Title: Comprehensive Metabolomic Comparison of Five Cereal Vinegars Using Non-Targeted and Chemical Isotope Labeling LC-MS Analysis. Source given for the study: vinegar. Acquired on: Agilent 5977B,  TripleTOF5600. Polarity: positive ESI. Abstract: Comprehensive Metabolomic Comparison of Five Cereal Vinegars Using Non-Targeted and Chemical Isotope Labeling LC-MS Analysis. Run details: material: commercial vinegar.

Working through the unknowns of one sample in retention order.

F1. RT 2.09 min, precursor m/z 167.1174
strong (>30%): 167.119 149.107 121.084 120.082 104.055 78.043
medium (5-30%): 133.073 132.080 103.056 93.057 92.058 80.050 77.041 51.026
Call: Mass differences fit H2O to 149.107, H2O + NH3 to 132.080. Ion C9H15N2O+, likely [M+H]+ of C9H14N2O; structure open. Some main peaks are unassigned, so the spectrum may be mixed.

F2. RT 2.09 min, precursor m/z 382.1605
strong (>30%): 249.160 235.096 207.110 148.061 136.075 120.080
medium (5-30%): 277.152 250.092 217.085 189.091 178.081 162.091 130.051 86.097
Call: [M+H]+ of C17H23N3O7; a weak lead is Phe-Ser-Glu, NC(Cc1ccccc1)C(=O)NC(CO)C(=O)NC(CCC(=O)O)C(=O)O or something close to it. Confidence 0.52.
Candidates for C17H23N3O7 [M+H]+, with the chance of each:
- Phe-Ser-Glu, NC(Cc1ccccc1)C(=O)NC(CO)C(=O)NC(CCC(=O)O)C(=O)O, p=0.21
- something else, p=0.79

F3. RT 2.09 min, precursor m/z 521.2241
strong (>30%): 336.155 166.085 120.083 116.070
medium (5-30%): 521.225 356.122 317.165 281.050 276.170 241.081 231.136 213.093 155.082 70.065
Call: Small ions: 116.070 C5H10NO2+, 70.065 C4H8N+. No formula scored well. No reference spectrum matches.

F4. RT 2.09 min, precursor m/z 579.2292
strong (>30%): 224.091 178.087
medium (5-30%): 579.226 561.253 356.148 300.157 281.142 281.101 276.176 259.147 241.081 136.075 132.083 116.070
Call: Small ions: 116.070 C5H10NO2+. Tentative formulas, best first: C29H36N2NaO9+, score 0.52. Top candidate: [M+Na]+ of C29H36N2O9. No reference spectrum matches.

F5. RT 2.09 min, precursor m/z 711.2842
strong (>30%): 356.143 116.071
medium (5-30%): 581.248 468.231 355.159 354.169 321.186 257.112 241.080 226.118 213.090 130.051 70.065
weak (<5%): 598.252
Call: Small ions: 130.051 C5H8NO3+, 116.071 C5H10NO2+, 70.065 C4H8N+. No formula scored well. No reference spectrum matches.

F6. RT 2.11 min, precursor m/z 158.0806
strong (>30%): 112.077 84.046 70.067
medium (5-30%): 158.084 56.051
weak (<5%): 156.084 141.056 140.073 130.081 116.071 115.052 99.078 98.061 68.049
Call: Mass differences fit CH2O2 to 112.077. Best ion formula, uncertain: C7H12NO3+. The call may need more than this one scan. Some main peaks are unassigned, so the spectrum may be mixed.

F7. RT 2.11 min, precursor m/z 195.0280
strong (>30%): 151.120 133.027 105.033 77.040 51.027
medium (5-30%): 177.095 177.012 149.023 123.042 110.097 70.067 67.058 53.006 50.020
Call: Mass differences fit CH2O2 to 149.023. Best ion formula, uncertain: C9H7O5+.

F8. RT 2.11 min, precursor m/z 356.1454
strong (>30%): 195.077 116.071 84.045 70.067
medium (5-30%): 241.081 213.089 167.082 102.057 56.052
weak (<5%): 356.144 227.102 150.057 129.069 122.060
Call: Ion C15H22N3O7+, likely [M+H]+ of C15H21N3O7; structure open. Confidence 0.71.
Candidates, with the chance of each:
- Glu-Glu-Pro, NC(CCC(=O)O)C(=O)NC(CCC(=O)O)C(=O)N1CCCC1C(=O)O as [M+H-H2O]+, p=0.18
- O=C(O)CCC(NC(=O)C1CCC(=O)N1)C(=O)N1CCCC1C(=O)O as [M+H]+ (in silico), p=0.13
- something else, p=0.69
